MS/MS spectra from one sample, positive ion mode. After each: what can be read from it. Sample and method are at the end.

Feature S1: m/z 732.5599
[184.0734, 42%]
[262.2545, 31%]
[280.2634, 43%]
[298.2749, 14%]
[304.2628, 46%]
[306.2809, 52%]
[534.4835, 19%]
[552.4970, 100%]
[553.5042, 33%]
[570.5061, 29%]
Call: Precursor loses C6H10O5 to 570.5061, C6H12O6 to 552.4970. RT = 9.7 min

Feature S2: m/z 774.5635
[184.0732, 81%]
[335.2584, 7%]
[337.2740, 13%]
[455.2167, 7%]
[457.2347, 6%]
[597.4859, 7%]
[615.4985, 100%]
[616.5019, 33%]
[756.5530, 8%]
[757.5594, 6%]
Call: A weak lead: PC 34:2;O, C42H80NO9P, [M+H]+. RT = 9.7 min.
Annotated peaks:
m/z 184.0732 C5H15NO4P+
m/z 335.2584 C21H35O3+
m/z 337.2740 C21H37O3+
m/z 615.4985 C39H67O5+ (C3H14NO4P lost)
m/z 756.5530 C42H79NO8P+ (H2O lost)

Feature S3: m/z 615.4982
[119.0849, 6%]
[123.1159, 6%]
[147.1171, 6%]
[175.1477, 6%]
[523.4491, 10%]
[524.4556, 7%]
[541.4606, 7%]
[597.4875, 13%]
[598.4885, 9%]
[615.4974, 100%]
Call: C39H67O5+; most likely C39H66O5 as [M+H]+. No structure assigned. RT = 9.7 min.
Annotated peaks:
m/z 119.0849 C9H11+
m/z 123.1159 C9H15+
m/z 147.1171 C11H15+
m/z 175.1477 C13H19+
m/z 523.4491 C36H59O2+ (C3H8O3 lost)
m/z 541.4606 C36H61O3+ (C3H6O2 lost)
m/z 597.4875 C39H65O4+ (H2O lost)
m/z 615.4974 C39H67O5+ precursor

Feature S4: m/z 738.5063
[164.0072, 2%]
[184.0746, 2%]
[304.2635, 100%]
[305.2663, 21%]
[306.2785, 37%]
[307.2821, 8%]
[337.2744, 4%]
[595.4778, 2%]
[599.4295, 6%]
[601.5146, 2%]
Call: C41H73NO8P+; most likely C41H72NO8P as [M+H]+. No structure assigned. Likely class: Glycerophospholipids. RT = 9.8 min.
Annotated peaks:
m/z 304.2635 C20H34NO+
m/z 306.2785 C20H36NO+
m/z 337.2744 C21H37O3+
Structure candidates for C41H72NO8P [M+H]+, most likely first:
CCC=CCC=CCC=CCCCCCCCC(=O)OCC(O)COP(=O)(O)OCCNC(=O)CCCCCCCC=CCC=CCCCCC 0.50
something else 0.50

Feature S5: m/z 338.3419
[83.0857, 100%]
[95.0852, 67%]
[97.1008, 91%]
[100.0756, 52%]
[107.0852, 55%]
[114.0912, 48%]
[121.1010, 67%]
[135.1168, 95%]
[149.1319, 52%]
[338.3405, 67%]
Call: C22H44NO+; most likely C22H43NO as [M+H]+. No structure assigned. Likely class: Fatty Acyls. RT = 9.8 min.
Annotated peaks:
m/z 83.0857 C6H11+
m/z 95.0852 C7H11+
m/z 97.1008 C7H13+
m/z 100.0756 C5H10NO+
m/z 107.0852 C8H11+
m/z 114.0912 C6H12NO+
m/z 121.1010 C9H13+
m/z 135.1168 C10H15+
m/z 149.1319 C11H17+ (C11H27NO lost)
m/z 338.3405 C22H44NO+ precursor

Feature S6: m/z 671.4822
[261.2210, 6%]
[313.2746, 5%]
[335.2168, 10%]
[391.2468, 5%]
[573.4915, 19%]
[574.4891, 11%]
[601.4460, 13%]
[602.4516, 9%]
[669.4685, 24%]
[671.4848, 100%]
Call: Ion formula probably C39H68NaO7+. A better scan would help confirm this. RT = 9.9 min

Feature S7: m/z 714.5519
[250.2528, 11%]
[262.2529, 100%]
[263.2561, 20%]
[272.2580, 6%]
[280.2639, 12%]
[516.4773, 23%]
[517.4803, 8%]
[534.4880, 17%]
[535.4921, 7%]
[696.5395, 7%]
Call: A weak lead: HexCer 34:2;O3, C40H75NO9, [M+H]+. RT = 10.0 min.
Annotated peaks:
m/z 250.2528 C17H32N+
m/z 262.2529 C18H32N+
m/z 272.2580 C16H34NO2+
m/z 280.2639 C18H34NO+
m/z 516.4773 C34H62NO2+ (C6H14O7 lost)
m/z 534.4880 C34H64NO3+ (C6H12O6 lost)
m/z 696.5395 C40H74NO8+ (H2O lost)

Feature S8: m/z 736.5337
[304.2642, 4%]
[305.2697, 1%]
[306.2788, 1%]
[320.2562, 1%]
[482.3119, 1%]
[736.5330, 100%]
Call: C40H75NNaO9+; most likely C40H75NO9 as [M+Na]+. No structure assigned. RT = 10.0 min.
Annotated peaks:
m/z 304.2642 C20H34NO+
m/z 306.2788 C20H36NO+
m/z 320.2562 C18H35NNaO2+
m/z 482.3119 C26H44NO7+
m/z 736.5330 C40H75NNaO9+ precursor

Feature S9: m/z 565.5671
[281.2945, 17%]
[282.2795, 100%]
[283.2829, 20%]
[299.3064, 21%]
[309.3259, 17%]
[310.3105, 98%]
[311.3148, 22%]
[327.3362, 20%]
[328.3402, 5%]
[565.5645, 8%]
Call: [M+H]+ of C36H72N2O2; a weak lead is N-[2-(hexadecanoylamino)ethyl]octadecanamide, CCCCCCCCCCCCCCCCCC(=O)NCCNC(=O)CCCCCCCCCCCCCCC or something close to it. Likely class: Fatty Acyls. RT = 10.0 min.
Annotated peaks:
m/z 281.2945 C18H37N2+
m/z 282.2795 C18H36NO+
m/z 299.3064 C18H39N2O+
m/z 309.3259 C20H41N2+
m/z 310.3105 C20H40NO+
m/z 327.3362 C20H43N2O+
m/z 565.5645 C36H73N2O2+ precursor
Structure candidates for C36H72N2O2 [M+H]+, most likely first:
N-[2-(hexadecanoylamino)ethyl]octadecanamide, CCCCCCCCCCCCCCCCCC(=O)NCCNC(=O)CCCCCCCCCCCCCCC 0.43
something else 0.57

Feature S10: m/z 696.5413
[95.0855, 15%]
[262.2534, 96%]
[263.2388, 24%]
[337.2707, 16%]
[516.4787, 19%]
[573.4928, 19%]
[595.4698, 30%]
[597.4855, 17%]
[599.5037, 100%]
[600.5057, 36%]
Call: A weak lead: HexCer 34:3;O2, C40H73NO8, [M+H]+. RT = 10.0 min.
Annotated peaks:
m/z 95.0855 C7H11+
m/z 262.2534 C18H32N+
m/z 516.4787 C34H62NO2+ (C6H12O6 lost)
m/z 595.4698 C39H63O4+ (CH11NO4 lost)
m/z 597.4855 C39H65O4+ (CH9NO4 lost)
m/z 599.5037 C39H67O4+ (CH7NO4 lost)

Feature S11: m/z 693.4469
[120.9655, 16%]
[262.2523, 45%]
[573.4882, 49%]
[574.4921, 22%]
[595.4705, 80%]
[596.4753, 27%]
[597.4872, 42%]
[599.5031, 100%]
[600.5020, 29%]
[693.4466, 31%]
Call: Ion formula probably C37H67NaO8P+. RT = 10.1 min

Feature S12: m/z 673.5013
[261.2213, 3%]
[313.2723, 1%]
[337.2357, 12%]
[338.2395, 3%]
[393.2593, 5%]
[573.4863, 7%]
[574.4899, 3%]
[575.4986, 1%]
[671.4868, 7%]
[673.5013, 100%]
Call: Ion formula probably C39H70NaO7+. RT = 10.1 min.
Annotated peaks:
m/z 261.2213 C18H29O+
m/z 313.2723 C19H37O3+
m/z 393.2593 C21H38NaO5+
m/z 575.4986 C35H68NaO4+ (C4H2O3 lost)
m/z 673.5013 C39H70NaO7+ precursor

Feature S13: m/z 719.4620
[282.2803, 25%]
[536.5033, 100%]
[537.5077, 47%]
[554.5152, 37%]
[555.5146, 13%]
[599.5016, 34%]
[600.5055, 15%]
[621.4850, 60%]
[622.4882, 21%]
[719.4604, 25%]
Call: Composition C39H69NaO8P+; not identified further. This ion alone may not settle the call. RT = 10.1 min

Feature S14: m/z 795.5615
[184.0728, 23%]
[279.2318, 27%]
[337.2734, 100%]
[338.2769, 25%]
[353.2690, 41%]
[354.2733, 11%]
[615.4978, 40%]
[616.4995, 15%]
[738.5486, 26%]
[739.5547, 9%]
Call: Precursor loses C6H12O6 to 615.4978. RT = 10.1 min

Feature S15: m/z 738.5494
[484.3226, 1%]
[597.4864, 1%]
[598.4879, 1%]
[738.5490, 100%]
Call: Ion formula probably C40H77NNaO9+. This ion alone may not settle the call. RT = 10.1 min.
Annotated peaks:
m/z 484.3226 C24H47NNaO7+
m/z 738.5490 C40H77NNaO9+ precursor

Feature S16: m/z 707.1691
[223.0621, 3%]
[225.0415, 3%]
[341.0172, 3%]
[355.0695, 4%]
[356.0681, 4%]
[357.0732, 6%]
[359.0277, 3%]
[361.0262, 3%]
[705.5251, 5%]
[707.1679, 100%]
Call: Likely siloxane background ion. A better scan would help confirm this. RT = 10.2 min

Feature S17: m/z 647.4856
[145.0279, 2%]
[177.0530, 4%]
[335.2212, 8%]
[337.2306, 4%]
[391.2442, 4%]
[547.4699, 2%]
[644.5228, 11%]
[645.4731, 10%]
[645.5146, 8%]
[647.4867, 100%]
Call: Ion formula probably C37H68NaO7+. A better scan would help confirm this. RT = 10.2 min

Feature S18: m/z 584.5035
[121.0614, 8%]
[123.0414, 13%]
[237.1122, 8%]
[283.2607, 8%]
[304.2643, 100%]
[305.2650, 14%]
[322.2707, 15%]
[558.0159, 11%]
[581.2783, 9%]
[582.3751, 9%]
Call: C38H66NO3+; most likely C38H65NO3 as [M+H]+. No structure assigned. A better scan would help confirm this. RT = 10.3 min.
Annotated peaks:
m/z 304.2643 C20H34NO+

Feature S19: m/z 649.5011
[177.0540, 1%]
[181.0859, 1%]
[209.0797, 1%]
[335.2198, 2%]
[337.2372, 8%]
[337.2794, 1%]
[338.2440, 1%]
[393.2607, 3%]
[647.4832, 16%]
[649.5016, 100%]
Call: Ion formula probably C37H70NaO7+. RT = 10.4 min

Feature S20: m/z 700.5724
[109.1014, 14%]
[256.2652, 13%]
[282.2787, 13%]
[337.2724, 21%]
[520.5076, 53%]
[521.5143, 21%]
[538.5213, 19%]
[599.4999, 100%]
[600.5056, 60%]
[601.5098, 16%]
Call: C40H78NO8+; most likely C40H77NO8 as [M+H]+. No structure assigned. RT = 10.4 min.
Annotated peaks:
m/z 109.1014 C8H13+
m/z 282.2787 C18H36NO+
m/z 337.2724 C21H37O3+
m/z 520.5076 C34H66NO2+ (C6H12O6 lost)
m/z 599.4999 C39H67O4+ (CH11NO4 lost)

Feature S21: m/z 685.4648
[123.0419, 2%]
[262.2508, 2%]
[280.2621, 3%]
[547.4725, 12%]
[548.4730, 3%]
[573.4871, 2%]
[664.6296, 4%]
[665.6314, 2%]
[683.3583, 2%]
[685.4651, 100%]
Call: Composition C39H66NaO8+; not identified further. This ion alone may not settle the call. RT = 10.4 min

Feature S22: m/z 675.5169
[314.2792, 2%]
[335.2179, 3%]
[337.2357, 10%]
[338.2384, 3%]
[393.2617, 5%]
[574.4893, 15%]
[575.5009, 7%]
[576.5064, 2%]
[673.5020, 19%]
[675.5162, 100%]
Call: Ion formula probably C39H72NaO7+. A better scan would help confirm this. RT = 10.5 min

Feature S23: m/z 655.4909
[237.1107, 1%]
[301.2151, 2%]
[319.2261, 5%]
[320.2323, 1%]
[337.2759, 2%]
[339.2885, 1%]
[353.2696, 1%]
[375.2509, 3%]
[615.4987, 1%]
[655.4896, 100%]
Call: Ion formula probably C39H68NaO6+. RT = 10.5 min.
Annotated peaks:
m/z 301.2151 C20H29O2+
m/z 319.2261 C20H31O3+
m/z 339.2885 C21H39O3+
m/z 353.2696 C21H37O4+
m/z 615.4987 C39H67O5+ (HNaO lost)
m/z 655.4896 C39H68NaO6+ precursor

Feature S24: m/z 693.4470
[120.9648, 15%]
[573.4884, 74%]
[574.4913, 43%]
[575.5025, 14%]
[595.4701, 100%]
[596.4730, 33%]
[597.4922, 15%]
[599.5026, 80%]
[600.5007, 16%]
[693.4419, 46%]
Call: Composition C37H67NaO8P+; not identified further. This ion alone may not settle the call. RT = 10.5 min

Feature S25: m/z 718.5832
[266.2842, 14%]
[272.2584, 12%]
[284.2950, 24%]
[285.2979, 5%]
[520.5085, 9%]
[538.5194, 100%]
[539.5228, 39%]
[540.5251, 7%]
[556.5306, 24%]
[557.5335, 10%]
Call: Likely the lipid HexCer 34:0;O3 (C40H79NO9, [M+H]+). RT = 10.5 min.
Annotated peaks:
m/z 266.2842 C18H36N+
m/z 272.2584 C16H34NO2+
m/z 284.2950 C18H38NO+
m/z 520.5085 C34H66NO2+ (C6H14O7 lost)
m/z 538.5194 C34H68NO3+ (C6H12O6 lost)
m/z 556.5306 C34H70NO4+ (C6H10O5 lost)

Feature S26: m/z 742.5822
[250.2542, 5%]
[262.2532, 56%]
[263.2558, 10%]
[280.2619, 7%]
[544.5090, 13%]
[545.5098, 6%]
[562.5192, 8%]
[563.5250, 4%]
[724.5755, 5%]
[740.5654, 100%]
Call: Composition C42H80NO9+; not identified further. RT = 10.5 min

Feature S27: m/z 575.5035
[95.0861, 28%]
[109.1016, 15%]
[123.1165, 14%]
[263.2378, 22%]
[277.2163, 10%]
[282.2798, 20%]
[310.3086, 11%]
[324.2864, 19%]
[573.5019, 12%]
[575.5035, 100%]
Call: C37H67O4+; most likely C37H68O5 as [M+H-H2O]+. No structure assigned. RT = 10.6 min

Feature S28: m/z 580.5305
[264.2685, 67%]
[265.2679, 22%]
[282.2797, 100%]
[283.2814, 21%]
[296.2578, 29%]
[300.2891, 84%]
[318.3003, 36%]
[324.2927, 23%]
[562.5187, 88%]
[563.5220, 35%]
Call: C36H70NO4+; most likely C36H69NO4 as [M+H]+. No structure assigned. RT = 10.7 min.
Annotated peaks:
m/z 264.2685 C18H34N+
m/z 282.2797 C18H36NO+
m/z 296.2578 C18H34NO2+
m/z 300.2891 C18H38NO2+
m/z 318.3003 C18H40NO3+
m/z 562.5187 C36H68NO3+ (H2O lost)

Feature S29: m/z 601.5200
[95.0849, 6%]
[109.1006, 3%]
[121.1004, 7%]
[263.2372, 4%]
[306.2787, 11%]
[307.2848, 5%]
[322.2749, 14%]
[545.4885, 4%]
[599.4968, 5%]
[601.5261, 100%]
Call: By mass alone: 121.1004 C9H13+, 109.1006 C8H13+, 95.0849 C7H11+. RT = 10.7 min

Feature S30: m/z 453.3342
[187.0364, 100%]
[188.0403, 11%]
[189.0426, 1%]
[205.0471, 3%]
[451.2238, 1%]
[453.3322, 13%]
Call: Ion formula probably C28H46NaO3+. RT = 10.8 min.
Annotated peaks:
m/z 187.0364 C9H8NaO3+
m/z 453.3322 C28H46NaO3+ precursor
Structure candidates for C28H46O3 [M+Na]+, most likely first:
Cc1c(O)cc2c(c1C=O)OC(C)(CCCC(C)CCCC(C)CCCC(C)C)CC2 0.11
Cc1cc(O)c(C=O)c2c1OC(C)(CCCC(C)CCCC(C)CCCC(C)C)CC2 0.10
CC(=O)c1c(O)ccc2c1OC(C)(CCCC(C)CCCC(C)CCCC(C)C)CC2 0.06
CC(=O)c1cc2c(cc1O)OC(C)(CCCC(C)CCCC(C)CCCC(C)C)CC2 0.04
something else 0.69

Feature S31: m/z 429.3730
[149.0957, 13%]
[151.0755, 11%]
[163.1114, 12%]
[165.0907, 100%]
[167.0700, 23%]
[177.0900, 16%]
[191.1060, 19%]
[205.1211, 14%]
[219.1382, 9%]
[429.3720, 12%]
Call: Ion formula probably C29H49O2+. RT = 10.8 min.
Annotated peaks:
m/z 149.0957 C10H13O+
m/z 151.0755 C9H11O2+
m/z 163.1114 C11H15O+
m/z 165.0907 C10H13O2+
m/z 177.0900 C11H13O2+
m/z 191.1060 C12H15O2+
m/z 205.1211 C13H17O2+
m/z 219.1382 C14H19O2+
m/z 429.3720 C29H49O2+ precursor
Structure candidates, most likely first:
Cc1c(C)c2c(c(C)c1O)C=CC(C)(CCCC(C)CCCC(C)CCCC(C)C)O2 as [M+H]+ 0.30
Tocopherylquinone, CC1=C(C)C(=O)C(CCC(C)(O)CCCC(C)CCCC(C)CCCC(C)C)=C(C)C1=O as [M+H-H2O]+ 0.07
something else 0.63

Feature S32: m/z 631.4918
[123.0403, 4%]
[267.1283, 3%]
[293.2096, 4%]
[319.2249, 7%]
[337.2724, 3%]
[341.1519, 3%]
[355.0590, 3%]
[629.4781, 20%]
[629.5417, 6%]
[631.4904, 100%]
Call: Composition C37H68NaO6+; not identified further. A better scan would help confirm this. RT = 10.8 min

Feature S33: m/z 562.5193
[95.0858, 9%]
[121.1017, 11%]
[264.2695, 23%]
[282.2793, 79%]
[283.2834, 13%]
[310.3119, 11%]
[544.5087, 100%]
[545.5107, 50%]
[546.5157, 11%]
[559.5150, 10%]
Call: A weak lead: Cer 36:3;O2, C36H67NO3, [M+H]+. A better scan would help confirm this. RT = 10.9 min.
Annotated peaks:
m/z 95.0858 C7H11+
m/z 121.1017 C9H13+
m/z 282.2793 C18H36NO+
m/z 544.5087 C36H66NO2+ (H2O lost)

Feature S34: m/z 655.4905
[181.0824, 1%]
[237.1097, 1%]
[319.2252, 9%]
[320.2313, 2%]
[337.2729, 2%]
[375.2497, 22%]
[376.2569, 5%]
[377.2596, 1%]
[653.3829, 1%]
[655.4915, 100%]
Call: C39H68NaO6+; most likely C39H68O6 as [M+Na]+. No structure assigned. RT = 10.9 min.
Annotated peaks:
m/z 181.0824 C8H14NaO3+
m/z 237.1097 C11H18NaO4+
m/z 337.2729 C21H37O3+
m/z 375.2497 C21H36NaO4+
m/z 655.4915 C39H68NaO6+ precursor

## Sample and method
Source given for the study: food metagenome
Acquired on: maXis
Run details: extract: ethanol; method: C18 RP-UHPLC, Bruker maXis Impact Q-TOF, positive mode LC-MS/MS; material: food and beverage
Study: Global Foodomics dataset 3500
MassIVE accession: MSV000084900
